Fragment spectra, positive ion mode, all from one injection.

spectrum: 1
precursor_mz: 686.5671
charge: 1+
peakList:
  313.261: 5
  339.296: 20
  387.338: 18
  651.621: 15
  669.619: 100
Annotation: Ion formula C43H76NO5+; adduct and structure open. This scan alone may not settle the call. Some main peaks are unassigned, so the spectrum may be mixed. Observed at 3412 s.

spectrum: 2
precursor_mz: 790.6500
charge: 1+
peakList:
  184.072: 26  # C9H12O4+•
  252.267: 13  # C17H34N+
  262.252: 18  # C18H32N+
  264.267: 100  # C18H34N+
  282.278: 12  # C18H36NO+
Annotation: Tentative composition C48H88NO7+. (p = 0.69). Observed at 3420 s.

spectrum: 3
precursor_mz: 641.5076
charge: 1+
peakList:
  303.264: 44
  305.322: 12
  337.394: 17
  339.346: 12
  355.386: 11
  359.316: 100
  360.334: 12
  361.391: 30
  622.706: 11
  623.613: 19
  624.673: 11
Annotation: Tentative composition C39H70NaO5+. This scan alone may not settle the call. Observed at 3431 s.

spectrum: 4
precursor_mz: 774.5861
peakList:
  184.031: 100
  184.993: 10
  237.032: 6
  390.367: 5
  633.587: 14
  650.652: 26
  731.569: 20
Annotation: Tentative composition C43H83NO8P+. Observed at 3441 s.

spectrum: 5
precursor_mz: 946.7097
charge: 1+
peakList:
  292.161: 6
  604.675: 9  # C42H86N+
  762.712: 16
  763.675: 100  # C48H91O6+
  764.658: 4  # C43H90NO9+
  777.916: 5
  784.717: 14
  810.771: 8
  883.951: 4
  928.832: 55
Annotation: A weak lead: Hex2Cer 40:1;O2, C52H99NO13, [M+H]+. This scan alone may not settle the call. (p = 0.63). Observed at 3467 s.

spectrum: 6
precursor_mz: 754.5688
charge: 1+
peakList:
  362.275: 5
  363.304: 27  # C27H39+
  364.276: 37
  365.270: 8
  390.335: 12  # C25H44NO2+
  391.378: 18
  392.314: 100  # C24H42NO3+
  393.274: 19  # C20H42O5P+
  394.309: 9  # C27H40NO+
  613.594: 53
  695.528: 16
  736.649: 28
Annotation: Ion formula C43H81NO7P+; adduct and structure open. Likely class: Glycerophospholipids. This scan alone may not settle the call. (p = 0.98). Observed at 3499 s.

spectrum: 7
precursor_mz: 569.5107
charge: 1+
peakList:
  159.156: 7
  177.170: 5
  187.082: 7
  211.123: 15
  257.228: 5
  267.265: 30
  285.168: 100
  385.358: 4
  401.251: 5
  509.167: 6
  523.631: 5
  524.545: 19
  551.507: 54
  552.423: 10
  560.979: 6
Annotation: Tentative composition C35H69O5+. Observed at 3505 s.

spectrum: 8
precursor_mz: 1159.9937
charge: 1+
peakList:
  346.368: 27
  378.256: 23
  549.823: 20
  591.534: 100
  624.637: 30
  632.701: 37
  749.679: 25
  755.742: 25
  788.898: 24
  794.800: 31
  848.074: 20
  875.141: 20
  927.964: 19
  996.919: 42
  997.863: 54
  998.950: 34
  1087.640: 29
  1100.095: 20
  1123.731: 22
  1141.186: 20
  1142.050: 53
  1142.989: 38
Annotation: Tentative composition C70H136NaO10+. This ion alone may not settle the call. Observed at 3507 s.

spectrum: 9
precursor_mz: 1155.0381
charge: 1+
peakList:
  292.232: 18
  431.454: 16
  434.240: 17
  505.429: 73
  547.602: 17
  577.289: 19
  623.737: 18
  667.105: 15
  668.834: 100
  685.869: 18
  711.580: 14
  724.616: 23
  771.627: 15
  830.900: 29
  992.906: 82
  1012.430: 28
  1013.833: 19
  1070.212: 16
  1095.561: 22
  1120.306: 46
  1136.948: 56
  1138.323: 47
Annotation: Tentative composition C70H140NO10+. This ion alone may not settle the call. Observed at 3508 s.

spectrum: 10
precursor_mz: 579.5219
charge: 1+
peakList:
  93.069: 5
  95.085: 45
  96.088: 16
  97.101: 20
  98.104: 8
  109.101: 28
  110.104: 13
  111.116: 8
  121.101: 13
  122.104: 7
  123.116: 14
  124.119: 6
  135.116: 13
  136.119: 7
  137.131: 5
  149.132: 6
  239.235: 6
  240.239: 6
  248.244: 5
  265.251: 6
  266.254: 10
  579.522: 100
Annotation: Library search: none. No formula scored well. Low-mass fragments fit 149.132 C11H17+, 137.131 C10H17+, 135.116 C10H15+, 123.116 C9H15+, 121.101 C9H13+, 111.116 C8H15+, 109.101 C8H13+, 97.101 C7H13+, 95.085 C7H11+, 93.069 C7H9+. Observed at 3519 s.

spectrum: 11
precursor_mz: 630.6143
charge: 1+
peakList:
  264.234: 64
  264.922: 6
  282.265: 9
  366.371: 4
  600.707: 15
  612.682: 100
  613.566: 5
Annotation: Ion formula C42H80NO2+; adduct and structure open. This scan alone may not settle the call. Some main peaks are unassigned, so the spectrum may be mixed. Observed at 3531 s.

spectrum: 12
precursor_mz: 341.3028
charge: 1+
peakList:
  95.085: 16  # C7H11+
  97.101: 8  # C7H13+
  103.075: 2  # C5H11O2+
  109.101: 10  # C8H13+
  111.116: 4  # C8H15+
  117.091: 1  # C6H13O2+
  121.101: 1  # C9H13+
  123.116: 6  # C9H15+
  125.096: 1  # C8H13O+
  125.132: 1  # C9H17+
  135.116: 1  # C10H15+
  137.132: 2  # C10H17+
  149.132: 1  # C11H17+
  151.147: 1  # C11H19+
  201.184: 1  # C12H25O2+
  249.257: 1  # C18H33+ (C3H8O3 lost)
  267.267: 2  # C18H35O+ (C3H6O2 lost)
  285.277: 10  # C18H37O2+ (C3H4O lost)
  324.985: 2
  341.303: 100  # precursor
Annotation: Probably MG 18:0, C21H42O4, as [M+H-H2O]+. (p = 0.83). Observed at 3539 s.

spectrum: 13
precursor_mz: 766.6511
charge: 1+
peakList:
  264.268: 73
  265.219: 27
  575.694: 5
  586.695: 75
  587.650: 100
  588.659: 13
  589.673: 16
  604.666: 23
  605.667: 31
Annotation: Tentative composition C46H88NO7+. Observed at 3539 s.

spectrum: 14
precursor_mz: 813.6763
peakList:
  183.991: 100  # C7H5O4P+•
  184.987: 6
  628.578: 24  # C38H79NO3P+
  753.597: 12  # C44H84NO6P+•
  754.569: 6
  795.755: 11
Annotation: Tentative composition C47H94N2O6P+. This scan alone may not settle the call. (p = 0.59). Observed at 3545 s.

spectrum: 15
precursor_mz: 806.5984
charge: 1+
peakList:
  91.054: 4  # C7H7+
  93.070: 5  # C7H9+
  95.085: 5  # C7H11+
  119.085: 5  # C9H11+
  121.101: 4  # C9H13+
  133.101: 4  # C10H13+
  184.072: 100  # C5H15NO4P+
  361.272: 13  # C23H37O3+
  387.287: 18  # C25H39O3+
  415.319: 10  # C27H43O3+
  417.334: 6  # C27H45O3+
  420.322: 5  # C22H47NO4P+
  446.337: 6  # C24H49NO4P+
Annotation: Tentative composition C47H85NO7P+. (p = 0.69). Observed at 3554 s.

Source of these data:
Source: Mus musculus
MS platform: LTQ Orbitrap Velos Pro
Study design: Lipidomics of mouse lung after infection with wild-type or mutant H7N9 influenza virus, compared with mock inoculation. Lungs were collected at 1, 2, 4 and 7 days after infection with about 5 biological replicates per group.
Time: 7 days
Material: lung
Method: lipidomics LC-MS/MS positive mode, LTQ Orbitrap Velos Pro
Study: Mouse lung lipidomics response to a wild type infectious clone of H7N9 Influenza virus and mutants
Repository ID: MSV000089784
